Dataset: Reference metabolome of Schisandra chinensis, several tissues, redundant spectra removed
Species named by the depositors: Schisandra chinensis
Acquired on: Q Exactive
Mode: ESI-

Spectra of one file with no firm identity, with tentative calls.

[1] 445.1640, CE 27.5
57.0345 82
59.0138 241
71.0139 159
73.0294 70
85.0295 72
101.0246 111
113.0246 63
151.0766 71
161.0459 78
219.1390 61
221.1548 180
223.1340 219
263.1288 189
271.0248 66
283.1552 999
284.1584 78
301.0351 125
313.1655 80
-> Likely metal adduct ion.

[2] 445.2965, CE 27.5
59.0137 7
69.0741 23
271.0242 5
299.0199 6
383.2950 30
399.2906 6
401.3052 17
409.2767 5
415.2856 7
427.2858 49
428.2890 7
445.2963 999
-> Mass differences fit H2O to 427.2858, CH2O to 415.2856, 2 H2O to 409.2767, CH2O2 to 399.2906. Composition C27H41O5-; not identified further.

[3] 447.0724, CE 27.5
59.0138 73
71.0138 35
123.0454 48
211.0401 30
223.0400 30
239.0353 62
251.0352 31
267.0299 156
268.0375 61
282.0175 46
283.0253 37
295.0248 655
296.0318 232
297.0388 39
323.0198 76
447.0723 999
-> Fragments: 211.0401 C13H7O3-, 71.0138 C3H3O2-, 59.0138 C2H3O2-. [M-H]- of C24H16O9, probably Mururin A, O=c1cc2oc3cc4c(c5oc(O)cc(c2cc1O)c35)CC(O)C(c1ccc(O)c(O)c1)O4.
Chance of each structure for C24H16O9 [M-H]-: Mururin A, O=c1cc2oc3cc4c(c5oc(O)cc(c2cc1O)c35)CC(O)C(c1ccc(O)c(O)c1)O4 (0.75); not listed (0.25)

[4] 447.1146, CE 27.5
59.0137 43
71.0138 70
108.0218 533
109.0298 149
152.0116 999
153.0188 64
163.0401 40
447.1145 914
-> Main product ions: 153.0188 C7H5O4-, 109.0298 C6H5O2-, 71.0138 C3H3O2-, 59.0137 C2H3O2-. [M-H]- of C18H24O13; a weak lead is O=C(O)c1cc(OC2OC(CO)C(O)C(O)C2OC2OCC(O)(CO)C2O)ccc1O or something close to it. Likely class: Organooxygen compounds.
Chance of each structure for C18H24O13 [M-H]-: O=C(O)c1cc(OC2OC(CO)C(O)C(O)C2OC2OCC(O)(CO)C2O)ccc1O (0.64); not listed (0.36)

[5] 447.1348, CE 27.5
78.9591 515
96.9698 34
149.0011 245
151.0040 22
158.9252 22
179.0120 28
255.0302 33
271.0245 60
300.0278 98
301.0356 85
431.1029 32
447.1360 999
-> Assigned ions: 431.1029 C18H25O8P2-, 149.0011 C4H6O4P-, 96.9698 H2O4P-, 78.9591 O3P-. Best ion formula, uncertain: C19H29O8P2-.
Chance of each structure for C19H30O8P2 [M-H]-: CC(C)(C)c1ccc(OP2(=O)OCC3(COP(=O)(O)OC3)CO2)c(C(C)(C)C)c1 (0.47); not listed (0.53)

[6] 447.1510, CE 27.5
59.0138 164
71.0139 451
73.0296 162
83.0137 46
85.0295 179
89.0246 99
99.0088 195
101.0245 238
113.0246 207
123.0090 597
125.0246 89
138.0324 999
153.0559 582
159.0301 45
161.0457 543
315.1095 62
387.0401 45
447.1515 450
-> Peaks explained: 161.0457 C6H9O5-, 153.0559 C8H9O3-, 113.0246 C5H5O3-, 101.0245 C4H5O3-, 99.0088 C4H3O3-, 71.0139 C3H3O2-. [M-H]- of C19H28O12; a weak lead is COc1ccc(OC2OC(CO)C(O)C(O)C2OC2OCC(O)(CO)C2O)cc1OC or something close to it.

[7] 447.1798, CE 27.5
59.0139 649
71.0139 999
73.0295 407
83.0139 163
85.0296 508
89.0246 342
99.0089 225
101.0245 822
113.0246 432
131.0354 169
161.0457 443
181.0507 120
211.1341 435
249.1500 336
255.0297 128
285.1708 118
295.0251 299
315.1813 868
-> By mass alone: 101.0245 C4H5O3-, 71.0139 C3H3O2-, 59.0139 C2H3O2-. Ranked ion formulas (unconfirmed): C19H31N2O8S- (97% of fragment height). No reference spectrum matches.

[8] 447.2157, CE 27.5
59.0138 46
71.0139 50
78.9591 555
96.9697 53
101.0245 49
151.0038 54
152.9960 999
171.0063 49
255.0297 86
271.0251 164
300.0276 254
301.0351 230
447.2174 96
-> Fragments: 152.9960 C3H6O5P-, 96.9697 H2O4P-, 78.9591 O3P-. Likely the lipid LPA 18:3;O (C21H37O8P, [M-H]-).

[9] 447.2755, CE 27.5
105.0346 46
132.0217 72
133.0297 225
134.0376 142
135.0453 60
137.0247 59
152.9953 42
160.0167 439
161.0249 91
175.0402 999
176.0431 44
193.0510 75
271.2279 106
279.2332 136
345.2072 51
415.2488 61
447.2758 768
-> Assigned ions: 279.2332 C18H31O2-, 175.0402 C10H7O3-, 133.0297 C8H5O2-. [M-H]- of C26H40O6; probably 16-feruloyloxypalmitic acid, COc1cc(C=CC(=O)OCCCCCCCCCCCCCCCC(=O)O)ccc1O or a near isomer. Likely class: Cinnamic acids and derivatives.
Chance of each structure for C26H40O6 [M-H]-: 16-feruloyloxypalmitic acid, COc1cc(C=CC(=O)OCCCCCCCCCCCCCCCC(=O)O)ccc1O (0.72); not listed (0.28)

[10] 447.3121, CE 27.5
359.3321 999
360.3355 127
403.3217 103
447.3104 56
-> Peaks explained: 403.3217 C26H43O3-, 359.3321 C25H43O-. Best ion formula, uncertain: C27H43O5-.
Chance of each structure for C27H44O5 [M-H]-: CC(C)CCCC(C)C1CCC2C(C(=O)O)C(C3(C)CCC(=O)CC3C(=O)O)CCC12C (0.11); 5-nonadecoxybenzene-1,3-dicarboxylic acid, CCCCCCCCCCCCCCCCCCCOc1cc(C(=O)O)cc(C(=O)O)c1 (0.04); not listed (0.85)

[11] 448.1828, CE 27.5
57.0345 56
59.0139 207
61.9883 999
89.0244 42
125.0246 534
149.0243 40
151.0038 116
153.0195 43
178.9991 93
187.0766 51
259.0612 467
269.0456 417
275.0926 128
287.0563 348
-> By mass alone: 125.0246 C6H5O3-, 59.0139 C2H3O2-, 57.0345 C3H5O-. No formula scored well. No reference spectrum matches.

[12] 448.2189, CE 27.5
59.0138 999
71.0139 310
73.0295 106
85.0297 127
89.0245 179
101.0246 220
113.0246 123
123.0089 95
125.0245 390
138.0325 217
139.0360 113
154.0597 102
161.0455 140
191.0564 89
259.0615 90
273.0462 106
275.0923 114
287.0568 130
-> Main product ions: 125.0245 C6H5O3-, 101.0246 C4H5O3-, 71.0139 C3H3O2-, 59.0138 C2H3O2-. Best ion formula, uncertain: C20H34NO10-.

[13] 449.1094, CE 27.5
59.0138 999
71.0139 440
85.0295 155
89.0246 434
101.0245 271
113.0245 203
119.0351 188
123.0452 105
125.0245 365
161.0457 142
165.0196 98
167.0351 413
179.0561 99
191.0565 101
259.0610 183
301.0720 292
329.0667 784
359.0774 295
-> Assigned ions: 329.0667 C17H13O7-, 59.0138 C2H3O2-. [M-H]- of C21H22O11; probably O=C1c2c(cc(O)c(C3OC(CO)C(O)C(O)C3O)c2O)OC(c2ccc(O)cc2)C1O or a near isomer. Likely class: Flavonoids.
Chance of each structure for C21H22O11 [M-H]-: O=C1c2c(cc(O)c(C3OC(CO)C(O)C(O)C3O)c2O)OC(c2ccc(O)cc2)C1O (0.08); O=C1c2c(O)cc(O)c(C3OC(CO)C(O)C(O)C3O)c2OC(c2ccc(O)cc2)C1O (0.05); not listed (0.87)

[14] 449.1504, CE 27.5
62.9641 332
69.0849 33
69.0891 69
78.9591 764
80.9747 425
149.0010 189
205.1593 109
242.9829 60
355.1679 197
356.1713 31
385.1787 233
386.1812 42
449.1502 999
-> Fragment formulas: 355.1679 C18H28O5P-, 80.9747 H2O3P-, 78.9591 O3P-. Ion C19H31O8P2-, likely [M-H]- of C19H32O8P2; structure open.

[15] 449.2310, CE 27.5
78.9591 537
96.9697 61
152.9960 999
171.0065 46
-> Fragment formulas: 152.9960 C3H6O5P-, 96.9697 H2O4P-, 78.9591 O3P-. A weak lead: LPA 18:2;O, C21H39O8P, [M-H]-.
